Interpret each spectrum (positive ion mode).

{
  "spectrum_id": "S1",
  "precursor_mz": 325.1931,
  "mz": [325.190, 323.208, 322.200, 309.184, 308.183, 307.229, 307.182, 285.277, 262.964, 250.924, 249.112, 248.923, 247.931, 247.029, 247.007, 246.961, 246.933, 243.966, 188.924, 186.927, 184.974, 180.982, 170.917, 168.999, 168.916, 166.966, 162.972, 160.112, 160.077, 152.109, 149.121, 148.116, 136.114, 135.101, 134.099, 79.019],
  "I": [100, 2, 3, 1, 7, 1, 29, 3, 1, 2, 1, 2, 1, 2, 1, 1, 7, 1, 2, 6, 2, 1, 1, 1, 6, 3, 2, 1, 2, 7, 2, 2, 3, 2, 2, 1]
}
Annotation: Tentative composition C20H25N2O2+. A better scan would help confirm this. RT 2.8 min.

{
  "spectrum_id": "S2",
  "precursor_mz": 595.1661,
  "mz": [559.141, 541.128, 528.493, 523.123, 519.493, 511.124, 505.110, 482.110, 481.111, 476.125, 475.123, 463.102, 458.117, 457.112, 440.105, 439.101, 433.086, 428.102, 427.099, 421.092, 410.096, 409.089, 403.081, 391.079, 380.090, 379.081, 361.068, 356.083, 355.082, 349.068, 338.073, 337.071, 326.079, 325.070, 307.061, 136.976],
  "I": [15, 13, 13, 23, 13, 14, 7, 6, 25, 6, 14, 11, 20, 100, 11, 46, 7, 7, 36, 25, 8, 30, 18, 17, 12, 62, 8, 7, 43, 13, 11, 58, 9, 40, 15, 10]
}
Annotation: Composition C27H31O15+; not identified further. RT 2.9 min.

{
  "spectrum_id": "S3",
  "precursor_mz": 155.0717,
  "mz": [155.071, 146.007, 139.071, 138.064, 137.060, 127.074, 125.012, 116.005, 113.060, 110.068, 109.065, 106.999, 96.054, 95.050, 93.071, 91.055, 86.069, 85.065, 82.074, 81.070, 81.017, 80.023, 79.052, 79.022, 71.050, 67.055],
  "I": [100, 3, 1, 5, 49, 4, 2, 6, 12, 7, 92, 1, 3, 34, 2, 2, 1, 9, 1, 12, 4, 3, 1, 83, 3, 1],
  "assignment": ["C8H11O3+ (precursor)", "", "", "", "C8H9O2+ (loss of H2O)", "", "", "", "C6H9O2+ (loss of C2H2O)", "", "C7H9O+ (loss of CH2O2)", "", "", "C6H7O+ (loss of C2H4O2)", "", "", "", "C5H9O+ (loss of C3H2O2)", "", "C6H9+ (loss of C2H2O3)", "", "", "", "", "", ""]
}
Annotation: Ion C8H11O3+, likely [M+H]+ of C8H10O3; structure open. RT 3.2 min.

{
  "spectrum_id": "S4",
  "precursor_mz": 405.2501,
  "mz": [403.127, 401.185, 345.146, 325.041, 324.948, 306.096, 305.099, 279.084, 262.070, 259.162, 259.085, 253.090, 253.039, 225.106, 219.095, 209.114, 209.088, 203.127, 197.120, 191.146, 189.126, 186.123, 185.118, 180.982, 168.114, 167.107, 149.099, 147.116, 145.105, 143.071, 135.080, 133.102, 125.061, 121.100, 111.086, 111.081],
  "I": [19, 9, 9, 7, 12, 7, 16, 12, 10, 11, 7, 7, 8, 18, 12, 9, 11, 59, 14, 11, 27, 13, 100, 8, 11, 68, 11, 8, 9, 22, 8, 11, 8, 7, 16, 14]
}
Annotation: Composition C20H37O8+; not identified further. RT 4.0 min.

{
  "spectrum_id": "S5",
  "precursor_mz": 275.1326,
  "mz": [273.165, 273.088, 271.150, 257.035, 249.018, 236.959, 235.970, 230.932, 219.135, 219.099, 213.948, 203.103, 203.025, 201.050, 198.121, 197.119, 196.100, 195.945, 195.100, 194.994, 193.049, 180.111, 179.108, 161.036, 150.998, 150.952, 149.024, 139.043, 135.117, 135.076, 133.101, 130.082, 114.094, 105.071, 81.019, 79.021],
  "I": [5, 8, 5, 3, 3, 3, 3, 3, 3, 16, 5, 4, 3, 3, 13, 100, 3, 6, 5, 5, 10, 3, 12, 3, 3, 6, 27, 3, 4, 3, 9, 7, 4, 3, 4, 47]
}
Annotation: Small ions: 133.101 C10H13+. Candidate ion formulas, none certain: C13H23O4S+, score 0.23. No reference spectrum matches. RT 4.0 min.

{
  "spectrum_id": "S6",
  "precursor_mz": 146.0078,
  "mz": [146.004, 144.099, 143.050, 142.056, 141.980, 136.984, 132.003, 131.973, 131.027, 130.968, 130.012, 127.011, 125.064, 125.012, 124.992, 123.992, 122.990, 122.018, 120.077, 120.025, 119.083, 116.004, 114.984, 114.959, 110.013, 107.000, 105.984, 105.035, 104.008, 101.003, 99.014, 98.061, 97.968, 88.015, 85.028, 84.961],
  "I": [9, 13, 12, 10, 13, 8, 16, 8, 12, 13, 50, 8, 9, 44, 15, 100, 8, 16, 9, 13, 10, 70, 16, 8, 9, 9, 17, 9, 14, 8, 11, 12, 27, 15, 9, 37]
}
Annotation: No formula scored well. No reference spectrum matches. RT 4.1 min.

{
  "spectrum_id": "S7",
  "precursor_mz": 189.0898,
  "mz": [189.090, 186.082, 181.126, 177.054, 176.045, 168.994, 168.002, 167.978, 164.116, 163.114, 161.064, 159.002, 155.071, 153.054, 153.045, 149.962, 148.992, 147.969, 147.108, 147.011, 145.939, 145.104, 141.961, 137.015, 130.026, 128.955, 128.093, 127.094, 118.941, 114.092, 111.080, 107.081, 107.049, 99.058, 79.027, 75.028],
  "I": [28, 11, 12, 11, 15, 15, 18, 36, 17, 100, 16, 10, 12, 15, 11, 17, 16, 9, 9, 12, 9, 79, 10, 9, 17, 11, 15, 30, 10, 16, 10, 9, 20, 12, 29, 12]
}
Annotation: No formula scored well. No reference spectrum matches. RT 4.2 min.

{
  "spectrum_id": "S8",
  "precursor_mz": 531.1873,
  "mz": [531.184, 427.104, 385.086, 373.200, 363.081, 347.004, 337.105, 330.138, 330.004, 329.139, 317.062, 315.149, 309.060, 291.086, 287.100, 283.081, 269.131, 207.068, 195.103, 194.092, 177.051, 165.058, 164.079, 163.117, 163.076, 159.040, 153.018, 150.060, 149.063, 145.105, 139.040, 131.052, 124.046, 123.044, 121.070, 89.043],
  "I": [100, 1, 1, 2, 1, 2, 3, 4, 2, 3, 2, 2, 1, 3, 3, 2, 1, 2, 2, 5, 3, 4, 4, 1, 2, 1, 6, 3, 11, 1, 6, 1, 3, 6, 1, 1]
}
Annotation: Tentative composition C25H32NaO11+. This ion alone may not settle the call. RT 4.3 min.

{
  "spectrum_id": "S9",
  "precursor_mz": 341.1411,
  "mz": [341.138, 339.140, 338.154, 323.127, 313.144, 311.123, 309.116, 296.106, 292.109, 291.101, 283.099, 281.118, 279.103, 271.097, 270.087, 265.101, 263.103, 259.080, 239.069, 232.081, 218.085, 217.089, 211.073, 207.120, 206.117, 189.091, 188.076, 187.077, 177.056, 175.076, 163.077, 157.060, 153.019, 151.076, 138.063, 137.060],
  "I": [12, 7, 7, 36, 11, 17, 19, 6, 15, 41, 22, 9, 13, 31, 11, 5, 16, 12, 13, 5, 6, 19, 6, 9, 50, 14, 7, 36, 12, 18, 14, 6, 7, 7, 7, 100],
  "assignment": ["C20H21O5+ (precursor)", "", "", "C20H19O4+ (loss of H2O)", "C19H21O4+ (loss of CO)", "", "", "", "C19H16O3+•", "C19H15O3+ (loss of CH6O2)", "C17H15O4+ (loss of C3H6O)", "C18H17O3+ (loss of C2H4O2)", "C18H15O3+ (loss of C2H6O2)", "C16H15O4+ (loss of C4H6O)", "", "", "", "", "C15H11O3+ (loss of C5H10O2)", "", "", "", "", "", "", "C12H13O2+ (loss of C8H8O3)", "", "C12H11O2+ (loss of C8H10O3)", "C10H9O3+ (loss of C10H12O2)", "C11H11O2+ (loss of C9H10O3)", "", "", "C7H5O4+ (loss of C13H16O)", "C9H11O2+ (loss of C11H10O3)", "", "C8H9O2+"]
}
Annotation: Tentatively pinoresinol, COc1cc(C2OCC3C(c4ccc(O)c(OC)c4)OCC23)ccc1O (C20H22O6, [M+H-H2O]+). RT 4.3 min.
Candidates for C20H22O6 [M+H-H2O]+, with the chance of each: pinoresinol, COc1cc(C2OCC3C(c4ccc(O)c(OC)c4)OCC23)ccc1O 66%; COc1cc(C2c3cc(O)c(OC)cc3CC3C(O)OCC23)ccc1O 8%; COc1cc(C2c3cc(O)c(OC)cc3C(O)C3COCC23)ccc1O 7%; none of these 19%

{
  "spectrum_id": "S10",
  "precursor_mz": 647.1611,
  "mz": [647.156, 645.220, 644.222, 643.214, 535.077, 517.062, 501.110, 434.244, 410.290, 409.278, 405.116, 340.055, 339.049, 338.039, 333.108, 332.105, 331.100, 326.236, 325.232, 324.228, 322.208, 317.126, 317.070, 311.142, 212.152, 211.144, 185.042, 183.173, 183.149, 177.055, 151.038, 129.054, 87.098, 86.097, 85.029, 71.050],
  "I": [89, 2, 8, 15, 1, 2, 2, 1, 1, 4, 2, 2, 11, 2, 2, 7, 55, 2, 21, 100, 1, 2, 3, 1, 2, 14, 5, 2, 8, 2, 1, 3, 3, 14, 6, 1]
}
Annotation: Small ions: 86.097 C5H12N+, 85.029 C4H5O2+. No formula scored well. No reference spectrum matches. RT 4.5 min.

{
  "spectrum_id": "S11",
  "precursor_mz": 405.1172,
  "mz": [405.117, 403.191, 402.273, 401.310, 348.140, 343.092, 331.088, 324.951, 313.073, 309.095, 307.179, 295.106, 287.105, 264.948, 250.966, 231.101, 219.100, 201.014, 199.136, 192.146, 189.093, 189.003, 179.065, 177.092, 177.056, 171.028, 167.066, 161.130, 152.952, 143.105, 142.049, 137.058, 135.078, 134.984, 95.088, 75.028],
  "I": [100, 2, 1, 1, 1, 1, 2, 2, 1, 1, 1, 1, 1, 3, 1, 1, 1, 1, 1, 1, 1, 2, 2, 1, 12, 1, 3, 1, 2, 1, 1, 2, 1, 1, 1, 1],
  "assignment": ["C18H22NaO9+ (precursor)", "", "", "", "", "", "", "", "C17H13O6+ (loss of CH9NaO3)", "C13H18NaO7+ (loss of C5H4O2)", "", "", "", "", "", "", "C11H16NaO3+ (loss of C7H6O6)", "", "", "", "", "C6H5O7+", "", "C11H13O2+", "C10H9O3+", "C5H8NaO5+", "", "", "", "", "", "C6H10NaO2+", "C7H12NaO+", "", "", ""]
}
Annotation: Tentative composition C18H22NaO9+. RT 4.6 min.

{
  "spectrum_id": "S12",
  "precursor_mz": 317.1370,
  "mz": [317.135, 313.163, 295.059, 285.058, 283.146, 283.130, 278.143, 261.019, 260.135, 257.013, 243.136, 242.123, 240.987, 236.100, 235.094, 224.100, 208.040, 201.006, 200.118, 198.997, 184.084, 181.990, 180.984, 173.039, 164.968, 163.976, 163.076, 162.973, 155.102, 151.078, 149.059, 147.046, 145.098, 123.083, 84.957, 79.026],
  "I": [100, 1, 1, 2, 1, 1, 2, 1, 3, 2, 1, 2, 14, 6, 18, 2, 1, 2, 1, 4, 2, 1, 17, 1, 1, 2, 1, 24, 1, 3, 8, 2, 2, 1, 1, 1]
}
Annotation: Tentative composition C16H22NaO5+. A better scan would help confirm this. RT 4.9 min.

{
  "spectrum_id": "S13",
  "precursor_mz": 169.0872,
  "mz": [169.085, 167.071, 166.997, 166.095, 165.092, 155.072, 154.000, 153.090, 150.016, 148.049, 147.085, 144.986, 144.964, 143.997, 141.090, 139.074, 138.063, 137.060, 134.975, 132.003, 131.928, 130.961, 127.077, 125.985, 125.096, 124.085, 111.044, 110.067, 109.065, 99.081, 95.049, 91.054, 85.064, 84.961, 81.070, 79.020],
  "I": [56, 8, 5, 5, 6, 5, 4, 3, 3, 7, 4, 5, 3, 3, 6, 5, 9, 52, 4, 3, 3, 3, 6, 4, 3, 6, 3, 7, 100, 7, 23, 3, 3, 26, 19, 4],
  "assignment": ["C9H13O3+ (precursor)", "", "", "", "", "", "", "", "", "", "", "", "", "", "C8H13O2+ (loss of CO)", "", "", "C8H9O2+ (loss of CH4O)", "", "", "", "", "C7H11O2+ (loss of C2H2O)", "", "", "", "", "", "C7H9O+ (loss of C2H4O2)", "C6H11O+ (loss of C3H2O2)", "C6H7O+ (loss of C3H6O2)", "", "", "", "C6H9+ (loss of C3H4O3)", ""]
}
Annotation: Ion C9H13O3+, likely [M+H]+ of C9H12O3; structure open. RT 5.0 min.

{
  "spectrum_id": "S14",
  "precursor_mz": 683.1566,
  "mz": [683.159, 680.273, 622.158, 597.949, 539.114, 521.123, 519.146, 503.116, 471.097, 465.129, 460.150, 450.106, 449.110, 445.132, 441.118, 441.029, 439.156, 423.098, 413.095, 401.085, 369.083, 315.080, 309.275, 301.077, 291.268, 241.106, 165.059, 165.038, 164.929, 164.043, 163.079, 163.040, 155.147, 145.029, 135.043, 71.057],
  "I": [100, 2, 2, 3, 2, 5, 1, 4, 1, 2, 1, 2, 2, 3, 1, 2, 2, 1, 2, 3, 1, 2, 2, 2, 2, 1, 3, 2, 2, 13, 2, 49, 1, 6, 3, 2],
  "assignment": ["C31H32NaO16+ (precursor)", "", "", "", "C25H24NaO12+ (loss of C6H8O4)", "", "", "C22H24NaO12+ (loss of C9H8O4)", "", "C27H22NaO6+", "", "", "", "", "", "", "", "", "", "", "", "", "", "", "", "", "", "", "", "", "", "C9H7O3+", "", "C9H5O2+", "", ""]
}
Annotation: Ion C31H32NaO16+, likely [M+Na]+ of C31H32O16; structure open. A better scan would help confirm this. RT 5.2 min.
Candidates for C31H32O16 [M+Na]+, with the chance of each: CC(O)(CC(=O)O)CC(=O)OC1C(OC(=O)C=Cc2ccc(O)c(O)c2)CC(O)(C(=O)O)CC1OC(=O)C=Cc1ccc(O)c(O)c1 13%; COC(=O)C1(O)CC(OC(=O)C=Cc2ccc(O)c(O)c2)C(OC(=O)C(C)(O)CC(=O)O)C(OC(=O)C=Cc2ccc(O)c(O)c2)C1 13%; CC(O)(CC(=O)O)CC(=O)OC1CC(O)(C(=O)O)CC(OC(=O)C=Cc2ccc(O)c(O)c2)C1OC(=O)C=Cc1ccc(O)c(O)c1 5%; none of these 69%

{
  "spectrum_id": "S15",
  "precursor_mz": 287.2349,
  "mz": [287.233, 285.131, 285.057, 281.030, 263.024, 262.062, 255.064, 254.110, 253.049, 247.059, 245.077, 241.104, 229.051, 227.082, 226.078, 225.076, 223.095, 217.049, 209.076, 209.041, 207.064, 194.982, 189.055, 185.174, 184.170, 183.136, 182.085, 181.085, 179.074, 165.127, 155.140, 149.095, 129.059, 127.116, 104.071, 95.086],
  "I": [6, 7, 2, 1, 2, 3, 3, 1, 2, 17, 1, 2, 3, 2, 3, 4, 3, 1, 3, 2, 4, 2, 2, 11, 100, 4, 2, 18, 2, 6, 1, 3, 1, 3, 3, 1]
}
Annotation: Candidate ion formulas, none certain: C15H31N2O3+, score 0.12. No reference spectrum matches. RT 5.2 min.

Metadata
MS platform: Maxis II HD Bruker q-TOF
Preparation in this study: Natural product library plate 15 injected at 5 or 10 uL; Bruker Maxis II HD q-TOF, data-dependent MS/MS with varied filtering windows.
Method: filtering window 8 Da
Material: NIH natural products library plate 15
Project: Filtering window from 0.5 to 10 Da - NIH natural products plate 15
Keywords: Spectral libraries, Filtering windows, NIH
Repository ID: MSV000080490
